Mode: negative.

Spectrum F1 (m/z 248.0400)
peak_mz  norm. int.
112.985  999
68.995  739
Likely Adenine, Nc1nc[nH]c2ncnc1-2 (C5H5N5, [M+CF3COO]-). Another ion of the same compound would help confirm this. RT 1.7 min. Collision energy 57.

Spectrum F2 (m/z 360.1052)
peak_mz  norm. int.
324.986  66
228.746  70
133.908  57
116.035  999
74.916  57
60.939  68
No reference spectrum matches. Formula candidates: C13H18N3O9- 0.17. Fragments with one fitting formula: 116.035 C4H6NO3-. RT 1.7 min. Collision energy 57.

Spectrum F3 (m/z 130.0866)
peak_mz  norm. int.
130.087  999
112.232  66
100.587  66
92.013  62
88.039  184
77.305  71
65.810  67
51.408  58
Ion formula C6H12NO2-; adduct and structure open. This scan alone may not settle the call. RT 1.7 min. Collision energy 57.

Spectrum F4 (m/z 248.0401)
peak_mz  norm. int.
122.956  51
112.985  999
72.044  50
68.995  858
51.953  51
[M+CF3COO]- of C5H5N5; best candidate, uncertain: Adenine, Nc1nc[nH]c2ncnc1-2. Another ion of the same compound would help confirm this. RT 1.6 min. Collision energy 57.

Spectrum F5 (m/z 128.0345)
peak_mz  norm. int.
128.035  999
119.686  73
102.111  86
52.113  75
Tentative composition C5H6NO3-. This scan alone may not settle the call. RT 1.6 min. Collision energy 57.

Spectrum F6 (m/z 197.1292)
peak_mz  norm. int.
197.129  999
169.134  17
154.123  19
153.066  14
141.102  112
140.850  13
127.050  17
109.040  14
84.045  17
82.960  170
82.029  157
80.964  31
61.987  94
Main product ions: 154.123 C9H16NO-, 141.102 C7H13N2O-, 82.029 C4H4NO-. Ion formula C10H17N2O2-; adduct and structure open. RT 1.6 min. Collision energy 57.

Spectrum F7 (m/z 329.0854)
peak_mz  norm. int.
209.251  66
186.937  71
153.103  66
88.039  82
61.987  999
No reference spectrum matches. Formula candidates: C8H18N4O8P- 0.18. Fragments with one fitting formula: 88.039 C3H6NO2-. RT 1.7 min. Collision energy 57.

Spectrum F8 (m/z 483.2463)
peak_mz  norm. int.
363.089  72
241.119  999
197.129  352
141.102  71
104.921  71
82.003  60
Assigned ions: 197.129 C10H17N2O2-, 141.102 C7H13N2O-. Tentative composition C22H35N4O8-. RT 1.6 min. Collision energy 57.

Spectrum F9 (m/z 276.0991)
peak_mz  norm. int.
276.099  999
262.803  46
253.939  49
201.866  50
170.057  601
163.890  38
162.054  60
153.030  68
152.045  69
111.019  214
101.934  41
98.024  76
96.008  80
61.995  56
Fragment formulas: 170.057 C6H8N3O3-, 111.019 C4H3N2O2-. Likely formula C13H15N3O4 ([M-H]-, ion C13H14N3O4-). RT 1.7 min. Collision energy 57.
Possible structures for C13H15N3O4 [M-H]- (probability): NC(=O)CC1NC(=O)C(Cc2ccc(O)cc2)NC1=O (in silico) 0.18; O=C1CNC(=O)C(Cc2ccc(O)cc2)NC(=O)CN1 (in silico) 0.03; none of these 0.79

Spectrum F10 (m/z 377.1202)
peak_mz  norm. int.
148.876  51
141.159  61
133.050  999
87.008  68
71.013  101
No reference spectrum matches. Formula candidates: C14H21N2O10- 0.42; C23H18FO4- 0.09; C19H21O8- 0.09. Fragments with one fitting formula: 87.008 C3H3O3-, 71.013 C3H3O2-. RT 1.6 min. Collision energy 57.

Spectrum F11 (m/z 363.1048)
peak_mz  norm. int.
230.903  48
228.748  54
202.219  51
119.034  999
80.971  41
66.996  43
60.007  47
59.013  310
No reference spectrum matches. Formula candidates: C11H24O11P- 0.53. Fragments with one fitting formula: 59.013 C2H3O2-. RT 1.6 min. Collision energy 57.

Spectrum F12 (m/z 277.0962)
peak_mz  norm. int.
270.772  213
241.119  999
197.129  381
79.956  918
Likely formula C11H18N2O4 ([M+Cl]-, ion C11H18ClN2O4-). Likely class: Carboxylic acids and derivatives. Another ion of the same compound would help confirm this. RT 1.6 min. Collision energy 57.

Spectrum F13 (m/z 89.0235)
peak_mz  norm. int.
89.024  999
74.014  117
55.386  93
Ion formula C3H5O3-; adduct and structure open. This scan alone may not settle the call. RT 1.7 min. Collision energy 57.

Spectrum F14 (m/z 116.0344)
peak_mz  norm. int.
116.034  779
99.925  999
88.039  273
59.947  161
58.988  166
Ion formula C4H6NO3-; adduct and structure open. This scan alone may not settle the call. RT 1.7 min. Collision energy 57.

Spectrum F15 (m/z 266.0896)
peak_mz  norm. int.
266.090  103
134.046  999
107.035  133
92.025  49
Likely Adenosine, Nc1ncnc2c1ncn2C1OC(CO)C(O)C1O (C10H13N5O4, [M-H]-). RT 1.7 min. Collision energy 57.
Possible structures for C10H13N5O4 [M-H]- (probability): Adenosine, Nc1ncnc2c1ncn2C1OC(CO)C(O)C1O 0.78; none of these 0.22

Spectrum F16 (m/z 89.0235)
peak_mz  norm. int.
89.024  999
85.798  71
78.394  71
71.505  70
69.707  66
Ion formula C3H5O3-; adduct and structure open. This scan alone may not settle the call. RT 1.6 min. Collision energy 57.

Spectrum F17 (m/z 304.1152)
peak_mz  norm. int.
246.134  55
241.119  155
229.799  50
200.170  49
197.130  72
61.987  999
Tentative composition C11H18N3O7-. RT 1.6 min. Collision energy 57.

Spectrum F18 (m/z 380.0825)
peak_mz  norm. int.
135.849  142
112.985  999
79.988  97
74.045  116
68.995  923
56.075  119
Likely Adenosine, Nc1ncnc2c1ncn2C1OC(CO)C(O)C1O (C10H13N5O4, [M+CF3COO]-). Another ion of the same compound would help confirm this. RT 1.7 min. Collision energy 57.

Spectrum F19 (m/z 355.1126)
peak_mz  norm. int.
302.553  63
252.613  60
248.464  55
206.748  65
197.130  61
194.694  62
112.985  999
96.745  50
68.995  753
Likely formula C11H18N2O4 ([M+CF3COO]-, ion C13H18F3N2O6-). Likely class: Carboxylic acids and derivatives. Another ion of the same compound would help confirm this. RT 1.6 min. Collision energy 57.

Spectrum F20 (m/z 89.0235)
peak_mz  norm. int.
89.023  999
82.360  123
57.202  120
Ion formula C3H5O3-; adduct and structure open. This scan alone may not settle the call. RT 1.7 min. Collision energy 57.

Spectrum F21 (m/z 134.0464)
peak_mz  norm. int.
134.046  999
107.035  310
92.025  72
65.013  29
[M-H]- of C5H5N5; best candidate, uncertain: Adenine, Nc1nc[nH]c2ncnc1-2. This scan alone may not settle the call. RT 1.7 min. Collision energy 57.
Possible structures for C5H5N5 [M-H]- (probability): Adenine, Nc1nc[nH]c2ncnc1-2 0.61; none of these 0.39

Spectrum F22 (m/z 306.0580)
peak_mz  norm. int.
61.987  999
Likely inorganic or metal-containing ion. RT 1.7 min. Collision energy 57.

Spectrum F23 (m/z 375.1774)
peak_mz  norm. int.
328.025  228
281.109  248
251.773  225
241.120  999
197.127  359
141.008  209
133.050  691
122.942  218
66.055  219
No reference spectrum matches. Formula candidates: C16H27N2O8- 0.17. RT 1.6 min. Collision energy 57.

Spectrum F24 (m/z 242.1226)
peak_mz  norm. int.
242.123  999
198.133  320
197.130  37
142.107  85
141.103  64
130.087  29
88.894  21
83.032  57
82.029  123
Tentative composition C11H17N2O4-. What was isolated is the M+1 isotope of that ion. RT 1.7 min. Collision energy 57.

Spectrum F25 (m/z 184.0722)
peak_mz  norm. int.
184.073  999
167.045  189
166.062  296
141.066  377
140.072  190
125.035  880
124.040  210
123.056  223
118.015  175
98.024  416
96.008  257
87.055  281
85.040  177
Peaks explained: 141.066 C6H9N2O2-, 125.035 C5H5N2O2-, 98.024 C4H4NO2-. [M-H]- of C7H11N3O3; a weak lead is 2-(5-methyl-3,6-dioxopiperazin-2-yl)acetamide, CC1NC(=O)C(CC(N)=O)NC1=O or something close to it. Likely class: Carboxylic acids and derivatives. RT 1.6 min. Collision energy 57.
Possible structures for C7H11N3O3 [M-H]- (probability): 2-(5-methyl-3,6-dioxopiperazin-2-yl)acetamide, CC1NC(=O)C(CC(N)=O)NC1=O 0.68; none of these 0.32

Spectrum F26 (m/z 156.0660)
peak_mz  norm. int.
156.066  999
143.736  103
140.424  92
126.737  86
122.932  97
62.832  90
Tentative composition C7H10NO3-. This scan alone may not settle the call. RT 1.6 min. Collision energy 57.

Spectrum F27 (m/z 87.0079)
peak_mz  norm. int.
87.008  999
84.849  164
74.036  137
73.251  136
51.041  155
Ion formula C3H3O3-; adduct and structure open. Possibly formed in the source. RT 1.6 min. Collision energy 57.

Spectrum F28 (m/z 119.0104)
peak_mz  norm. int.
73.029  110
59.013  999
Tentative composition C2H3N2O4-. This scan alone may not settle the call. The spectrum may be mixed. RT 1.6 min. Collision energy 57.

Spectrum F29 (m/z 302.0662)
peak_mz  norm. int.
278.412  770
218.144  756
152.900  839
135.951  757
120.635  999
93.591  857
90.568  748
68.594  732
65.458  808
Ion formula C10H13ClN5O4-; adduct and structure open. Another ion of the same compound would help confirm this. Much of the strong signal is not assigned to this ion. RT 1.7 min. Collision energy 57.

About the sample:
MS platform: Thermo Q Exactive HF hybrid Orbitrap
Run details: dose: 20 µM; run type: medium control; material: bacterial growth medium; medium: Brain Heart Infusion; treatment: Milnacipranhydrochloride; sample source: bacterial growth media
Title: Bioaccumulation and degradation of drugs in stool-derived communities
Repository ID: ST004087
